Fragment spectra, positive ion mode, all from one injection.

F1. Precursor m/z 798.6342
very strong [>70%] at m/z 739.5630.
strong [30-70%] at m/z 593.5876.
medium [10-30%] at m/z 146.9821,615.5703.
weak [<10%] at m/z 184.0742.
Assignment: Probably PC O-36:0, C44H90NO7P, as [M+Na]+. (p = 0.76). Retention 1450 s.
Annotated peaks: m/z 739.5630 C41H81NaO7P+ loss of C3H9N; m/z 593.5876 C39H77O3+; m/z 146.9821 C2H5NaO4P+

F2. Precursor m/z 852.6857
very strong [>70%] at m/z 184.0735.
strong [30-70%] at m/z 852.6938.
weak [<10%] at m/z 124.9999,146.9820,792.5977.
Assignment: Ion C50H95NO7P+, likely [M+H]+ of C50H94NO7P; structure open. Class: Glycerophospholipids. (p = 0.88). Retention 1456 s.
Annotated peaks: m/z 852.6938 C50H95NO7P+ precursor; m/z 184.0735 C5H15NO4P+

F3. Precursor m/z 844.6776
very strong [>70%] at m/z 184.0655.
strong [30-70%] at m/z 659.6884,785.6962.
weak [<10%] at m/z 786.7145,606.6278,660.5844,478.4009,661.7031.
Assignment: Composition C48H95NO8P+; not identified further. A better scan would help confirm this. Retention 1458 s.

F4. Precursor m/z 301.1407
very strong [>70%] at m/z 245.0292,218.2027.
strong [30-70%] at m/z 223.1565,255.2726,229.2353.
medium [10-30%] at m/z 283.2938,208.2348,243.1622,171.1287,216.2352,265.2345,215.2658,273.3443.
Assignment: Composition C16H22NaO4+; not identified further. Another ion of the same compound would help confirm this. Much of the strong signal is not assigned to this ion. Retention 1458 s.

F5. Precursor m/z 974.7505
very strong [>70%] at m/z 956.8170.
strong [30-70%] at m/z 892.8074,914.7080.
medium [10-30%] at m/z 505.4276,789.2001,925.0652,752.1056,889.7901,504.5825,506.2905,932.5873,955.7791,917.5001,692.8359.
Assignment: Tentative composition C54H104NO13+. A better scan would help confirm this. Retention 1460 s.

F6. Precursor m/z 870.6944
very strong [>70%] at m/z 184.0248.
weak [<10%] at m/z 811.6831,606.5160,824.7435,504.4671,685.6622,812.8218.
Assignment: A weak lead: PC 42:2, C50H97NO8P, [M]+. (p = 0.59). Retention 1460 s.
Annotated peaks: m/z 184.0248 C7H6NO5+

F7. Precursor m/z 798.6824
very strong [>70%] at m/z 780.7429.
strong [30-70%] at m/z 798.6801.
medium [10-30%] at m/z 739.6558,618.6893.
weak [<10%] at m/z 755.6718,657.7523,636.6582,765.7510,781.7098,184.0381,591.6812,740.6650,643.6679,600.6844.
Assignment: Tentative composition C47H92NO8+. A better scan would help confirm this. Retention 1461 s.

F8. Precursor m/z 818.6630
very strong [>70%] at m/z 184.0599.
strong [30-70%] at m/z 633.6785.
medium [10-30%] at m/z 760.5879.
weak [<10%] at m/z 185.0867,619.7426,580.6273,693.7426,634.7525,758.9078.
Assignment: Ion C46H93NO8P+, likely [M+H]+ of C46H92NO8P; structure open. Class: Glycerophospholipids. (p = 0.72). Retention 1465 s.
Annotated peaks: m/z 760.5879 C42H83NO8P+ loss of C4H10; m/z 184.0599 C8H10NO4+

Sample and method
Organism: Homo sapiens
MS platform: LTQ Orbitrap Velos
Strain: HEK293T cell line
Material: cultured cells (lipid extract)
Genotype: empty vector control
Method: positive ion mode lipidomics, LC-MS/MS
Dataset: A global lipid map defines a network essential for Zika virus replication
